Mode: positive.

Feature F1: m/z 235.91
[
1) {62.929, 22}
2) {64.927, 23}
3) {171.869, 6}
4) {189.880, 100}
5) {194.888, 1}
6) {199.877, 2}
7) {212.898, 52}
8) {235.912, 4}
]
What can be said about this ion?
Likely inorganic or metal-containing ion. Confidence 0.80. Elutes at 8.4 min.

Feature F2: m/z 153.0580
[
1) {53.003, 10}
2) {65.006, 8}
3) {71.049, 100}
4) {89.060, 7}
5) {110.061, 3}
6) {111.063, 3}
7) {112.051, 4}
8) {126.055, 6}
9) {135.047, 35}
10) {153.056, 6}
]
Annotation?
Low-mass fragments fit 89.060 C4H9O2+. No formula scored well. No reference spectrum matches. Elutes at 8.4 min.

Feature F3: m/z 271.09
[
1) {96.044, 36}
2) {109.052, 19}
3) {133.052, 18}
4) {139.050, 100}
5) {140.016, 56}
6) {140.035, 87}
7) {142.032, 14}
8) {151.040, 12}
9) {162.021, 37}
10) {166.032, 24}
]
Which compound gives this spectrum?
Low-mass fragments fit 96.044 C5H6NO+. No formula scored well. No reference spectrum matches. Elutes at 8.4 min.

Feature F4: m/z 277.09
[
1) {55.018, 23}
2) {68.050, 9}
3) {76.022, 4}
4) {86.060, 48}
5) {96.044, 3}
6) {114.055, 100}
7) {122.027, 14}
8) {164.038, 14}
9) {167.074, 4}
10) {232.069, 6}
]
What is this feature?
Low-mass fragments fit 114.055 C5H8NO2+, 86.060 C4H8NO+, 68.050 C4H6N+, 55.018 C3H3O+. No formula scored well. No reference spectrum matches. Elutes at 8.5 min.

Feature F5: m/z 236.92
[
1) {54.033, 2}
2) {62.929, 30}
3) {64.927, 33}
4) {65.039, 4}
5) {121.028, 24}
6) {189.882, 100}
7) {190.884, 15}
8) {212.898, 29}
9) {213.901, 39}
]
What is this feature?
Likely inorganic or metal-containing ion. Confidence 0.80. Elutes at 8.5 min.

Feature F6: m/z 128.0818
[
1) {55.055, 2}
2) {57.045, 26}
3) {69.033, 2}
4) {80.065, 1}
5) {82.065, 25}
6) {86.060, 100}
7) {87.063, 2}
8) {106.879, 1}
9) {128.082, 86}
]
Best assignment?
Low-mass fragments fit 86.060 C4H8NO+, 82.065 C5H8N+, 57.045 C2H5N2+. No formula scored well. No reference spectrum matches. Elutes at 8.5 min.

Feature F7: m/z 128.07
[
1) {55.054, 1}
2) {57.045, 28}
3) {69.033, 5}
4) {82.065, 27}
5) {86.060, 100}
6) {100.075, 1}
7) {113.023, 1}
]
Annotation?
Low-mass fragments fit 86.060 C4H8NO+, 82.065 C5H8N+, 57.045 C2H5N2+. No formula scored well. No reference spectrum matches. Elutes at 8.5 min.

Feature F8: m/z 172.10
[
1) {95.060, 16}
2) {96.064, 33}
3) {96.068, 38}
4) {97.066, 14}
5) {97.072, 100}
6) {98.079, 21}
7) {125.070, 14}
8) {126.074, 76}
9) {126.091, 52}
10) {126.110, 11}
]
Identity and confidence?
No formula scored well. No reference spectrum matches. Elutes at 8.5 min.

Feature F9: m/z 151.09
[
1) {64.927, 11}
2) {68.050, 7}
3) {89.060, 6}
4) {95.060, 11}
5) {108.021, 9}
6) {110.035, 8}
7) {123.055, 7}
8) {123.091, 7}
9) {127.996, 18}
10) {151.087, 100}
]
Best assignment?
No formula scored well. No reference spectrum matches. Elutes at 8.5 min.

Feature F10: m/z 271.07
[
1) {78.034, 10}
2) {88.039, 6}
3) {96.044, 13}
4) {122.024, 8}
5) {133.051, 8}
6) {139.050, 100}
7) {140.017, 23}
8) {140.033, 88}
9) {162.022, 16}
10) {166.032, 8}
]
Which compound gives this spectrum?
Low-mass fragments fit 139.050 C6H7N2O2+, 133.051 C6H5N4+, 96.044 C5H6NO+, 88.039 C3H6NO2+, 78.034 C5H4N+. No formula scored well. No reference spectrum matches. Elutes at 8.5 min.

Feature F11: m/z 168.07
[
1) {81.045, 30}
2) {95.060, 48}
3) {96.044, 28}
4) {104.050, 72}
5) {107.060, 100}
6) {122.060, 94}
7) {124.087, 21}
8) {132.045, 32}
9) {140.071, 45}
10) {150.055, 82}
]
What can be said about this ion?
Low-mass fragments fit 107.060 C6H7N2+, 95.060 C5H7N2+. No formula scored well. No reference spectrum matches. Elutes at 8.5 min.

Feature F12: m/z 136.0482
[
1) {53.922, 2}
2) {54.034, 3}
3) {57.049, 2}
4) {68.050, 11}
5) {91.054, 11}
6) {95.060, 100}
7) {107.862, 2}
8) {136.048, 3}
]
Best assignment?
Low-mass fragments fit 68.050 C4H6N+. No formula scored well. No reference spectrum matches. Elutes at 8.5 min.

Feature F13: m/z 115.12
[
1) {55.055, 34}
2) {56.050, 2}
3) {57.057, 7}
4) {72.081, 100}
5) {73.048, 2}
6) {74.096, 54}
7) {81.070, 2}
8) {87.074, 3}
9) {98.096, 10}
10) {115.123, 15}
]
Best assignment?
No formula scored well. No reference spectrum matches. Elutes at 8.5 min.

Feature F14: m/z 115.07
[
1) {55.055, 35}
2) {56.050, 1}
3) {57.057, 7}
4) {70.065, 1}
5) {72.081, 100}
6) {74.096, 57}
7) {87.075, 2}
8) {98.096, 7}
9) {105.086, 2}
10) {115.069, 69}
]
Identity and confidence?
No formula scored well. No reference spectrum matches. Elutes at 8.5 min.

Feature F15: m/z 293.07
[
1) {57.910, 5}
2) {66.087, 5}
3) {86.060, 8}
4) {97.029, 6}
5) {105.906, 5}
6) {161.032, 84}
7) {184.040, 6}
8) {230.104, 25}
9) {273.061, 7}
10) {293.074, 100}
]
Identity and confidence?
Low-mass fragments fit 97.029 C5H5O2+, 86.060 C4H8NO+. No formula scored well. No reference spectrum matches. Elutes at 8.5 min.

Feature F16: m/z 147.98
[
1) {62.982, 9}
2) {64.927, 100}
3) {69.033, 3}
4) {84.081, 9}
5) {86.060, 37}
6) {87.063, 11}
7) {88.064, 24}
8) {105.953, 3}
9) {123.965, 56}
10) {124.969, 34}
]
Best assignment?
Likely inorganic or metal-containing ion. Confidence 0.80. Elutes at 8.5 min.

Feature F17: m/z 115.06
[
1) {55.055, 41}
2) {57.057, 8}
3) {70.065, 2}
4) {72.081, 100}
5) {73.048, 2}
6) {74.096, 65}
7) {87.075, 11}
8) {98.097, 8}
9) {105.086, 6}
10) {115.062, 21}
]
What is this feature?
Low-mass fragments fit 55.055 C4H7+. No formula scored well. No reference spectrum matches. Elutes at 8.5 min.

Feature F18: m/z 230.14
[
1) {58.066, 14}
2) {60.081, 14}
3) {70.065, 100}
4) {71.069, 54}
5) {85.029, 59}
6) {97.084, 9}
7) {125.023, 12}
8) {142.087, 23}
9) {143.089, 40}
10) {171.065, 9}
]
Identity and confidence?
Low-mass fragments fit 142.087 C7H12NO2+, 85.029 C4H5O2+, 70.065 C4H8N+, 60.081 C3H10N+, 58.066 C3H8N+. No formula scored well. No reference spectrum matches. Elutes at 8.5 min.

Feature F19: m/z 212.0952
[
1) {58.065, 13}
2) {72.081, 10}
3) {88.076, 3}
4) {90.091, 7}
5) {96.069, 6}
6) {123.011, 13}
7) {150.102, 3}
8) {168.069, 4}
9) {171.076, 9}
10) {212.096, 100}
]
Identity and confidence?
Low-mass fragments fit 150.102 C8H12N3+, 90.091 C4H12NO+, 88.076 C4H10NO+, 72.081 C4H10N+, 58.065 C3H8N+. No formula scored well. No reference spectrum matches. Elutes at 8.5 min.

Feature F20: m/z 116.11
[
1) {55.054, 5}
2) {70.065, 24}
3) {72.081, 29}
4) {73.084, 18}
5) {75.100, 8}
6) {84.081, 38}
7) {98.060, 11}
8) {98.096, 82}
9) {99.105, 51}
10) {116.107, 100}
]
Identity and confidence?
No formula scored well. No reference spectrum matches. Elutes at 8.6 min.

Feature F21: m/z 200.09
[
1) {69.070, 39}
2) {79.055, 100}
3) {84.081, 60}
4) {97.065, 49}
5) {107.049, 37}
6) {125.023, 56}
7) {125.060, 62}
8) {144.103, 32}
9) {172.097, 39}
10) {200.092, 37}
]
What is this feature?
Low-mass fragments fit 107.049 C7H7O+, 97.065 C6H9O+, 84.081 C5H10N+, 69.070 C5H9+. No formula scored well. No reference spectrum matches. Elutes at 8.6 min.

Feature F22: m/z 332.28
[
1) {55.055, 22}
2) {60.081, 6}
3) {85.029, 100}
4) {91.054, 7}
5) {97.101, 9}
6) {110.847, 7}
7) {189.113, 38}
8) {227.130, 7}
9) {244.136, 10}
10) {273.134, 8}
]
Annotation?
Low-mass fragments fit 97.101 C7H13+, 91.054 C7H7+, 85.029 C4H5O2+, 60.081 C3H10N+, 55.055 C4H7+. No formula scored well. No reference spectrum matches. Elutes at 8.6 min.

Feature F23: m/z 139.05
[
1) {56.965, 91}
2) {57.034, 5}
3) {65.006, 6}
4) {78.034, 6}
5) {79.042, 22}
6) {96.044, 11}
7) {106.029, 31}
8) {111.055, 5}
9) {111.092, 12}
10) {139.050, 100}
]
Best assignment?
Low-mass fragments fit 111.055 C5H7N2O+, 96.044 C5H6NO+, 78.034 C5H4N+, 57.034 C3H5O+. No formula scored well. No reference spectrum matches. Elutes at 8.6 min.

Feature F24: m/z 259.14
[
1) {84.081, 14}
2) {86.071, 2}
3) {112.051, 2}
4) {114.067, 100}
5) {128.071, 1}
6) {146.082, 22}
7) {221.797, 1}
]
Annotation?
Low-mass fragments fit 114.067 C4H8N3O+, 84.081 C5H10N+. No formula scored well. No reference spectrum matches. Elutes at 8.6 min.

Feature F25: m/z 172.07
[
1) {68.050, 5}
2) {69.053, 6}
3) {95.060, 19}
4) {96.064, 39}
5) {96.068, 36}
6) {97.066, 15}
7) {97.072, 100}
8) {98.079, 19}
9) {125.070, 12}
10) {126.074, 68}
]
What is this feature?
Low-mass fragments fit 95.060 C5H7N2+, 68.050 C4H6N+. No formula scored well. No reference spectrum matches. Elutes at 8.6 min.

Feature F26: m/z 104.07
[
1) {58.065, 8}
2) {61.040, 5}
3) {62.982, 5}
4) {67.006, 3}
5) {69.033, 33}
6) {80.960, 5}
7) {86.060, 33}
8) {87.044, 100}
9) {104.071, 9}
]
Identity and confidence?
Low-mass fragments fit 87.044 C4H7O2+, 86.060 C4H8NO+, 58.065 C3H8N+. No formula scored well. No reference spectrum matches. Elutes at 8.6 min.

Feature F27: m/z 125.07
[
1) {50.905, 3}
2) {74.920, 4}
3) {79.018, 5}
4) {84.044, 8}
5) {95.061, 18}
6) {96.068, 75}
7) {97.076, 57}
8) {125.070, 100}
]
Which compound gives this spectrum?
Low-mass fragments fit 97.076 C5H9N2+, 95.061 C5H7N2+, 84.044 C4H6NO+, 79.018 C5H3O+. No formula scored well. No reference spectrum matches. Elutes at 8.6 min.

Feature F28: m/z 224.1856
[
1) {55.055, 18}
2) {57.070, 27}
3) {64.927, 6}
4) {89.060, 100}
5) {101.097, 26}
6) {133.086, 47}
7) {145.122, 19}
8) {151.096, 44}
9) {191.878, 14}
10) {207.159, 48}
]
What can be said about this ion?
No formula scored well. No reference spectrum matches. Elutes at 8.6 min.

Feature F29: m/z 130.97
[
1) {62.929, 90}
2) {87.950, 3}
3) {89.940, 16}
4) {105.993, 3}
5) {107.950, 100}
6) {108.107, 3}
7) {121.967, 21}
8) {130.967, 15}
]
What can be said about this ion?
Likely inorganic or metal-containing ion. Confidence 0.80. Elutes at 8.7 min.

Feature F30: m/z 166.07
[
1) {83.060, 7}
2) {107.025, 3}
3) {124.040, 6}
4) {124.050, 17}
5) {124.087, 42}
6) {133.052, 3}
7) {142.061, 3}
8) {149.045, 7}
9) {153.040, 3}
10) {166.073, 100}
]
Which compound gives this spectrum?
Low-mass fragments fit 83.060 C4H7N2+. No formula scored well. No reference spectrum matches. Elutes at 8.7 min.

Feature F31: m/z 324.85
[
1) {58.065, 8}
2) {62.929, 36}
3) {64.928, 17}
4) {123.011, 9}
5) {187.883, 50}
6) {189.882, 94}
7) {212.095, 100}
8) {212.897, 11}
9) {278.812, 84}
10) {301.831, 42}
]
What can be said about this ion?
Likely inorganic or metal-containing ion. Confidence 0.80. Elutes at 8.7 min.

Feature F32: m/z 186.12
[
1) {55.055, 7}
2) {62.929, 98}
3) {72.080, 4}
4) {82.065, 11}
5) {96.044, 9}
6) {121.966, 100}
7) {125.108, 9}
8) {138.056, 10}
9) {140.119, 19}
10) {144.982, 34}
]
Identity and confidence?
Low-mass fragments fit 125.108 C7H13N2+. No formula scored well. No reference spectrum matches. Elutes at 8.7 min.

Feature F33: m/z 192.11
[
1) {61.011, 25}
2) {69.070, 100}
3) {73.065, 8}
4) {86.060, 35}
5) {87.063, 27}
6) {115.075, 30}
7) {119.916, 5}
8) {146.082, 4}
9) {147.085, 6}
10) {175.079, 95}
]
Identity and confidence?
Low-mass fragments fit 115.075 C6H11O2+, 86.060 C4H8NO+, 73.065 C4H9O+, 69.070 C5H9+. No formula scored well. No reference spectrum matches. Elutes at 8.7 min.

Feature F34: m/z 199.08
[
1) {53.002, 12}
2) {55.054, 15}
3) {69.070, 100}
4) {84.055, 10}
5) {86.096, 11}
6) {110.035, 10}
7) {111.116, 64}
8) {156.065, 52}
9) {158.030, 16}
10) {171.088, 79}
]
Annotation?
Low-mass fragments fit 111.116 C8H15+, 84.055 C3H6N3+, 69.070 C5H9+, 55.054 C4H7+. No formula scored well. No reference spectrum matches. Elutes at 8.7 min.

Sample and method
Organism or sample type: Homo sapiens
Mass spectrometer: Q Exactive
Preparation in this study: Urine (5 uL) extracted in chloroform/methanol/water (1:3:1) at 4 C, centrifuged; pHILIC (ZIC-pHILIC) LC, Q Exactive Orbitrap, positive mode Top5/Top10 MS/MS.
Clinical group: resistant hypertension patients
Extract: chloroform/methanol/water (1:3:1)
Material: urine
Smoking: NonSmoker
Method: pHILIC, Q Exactive, positive mode MS/MS
Project: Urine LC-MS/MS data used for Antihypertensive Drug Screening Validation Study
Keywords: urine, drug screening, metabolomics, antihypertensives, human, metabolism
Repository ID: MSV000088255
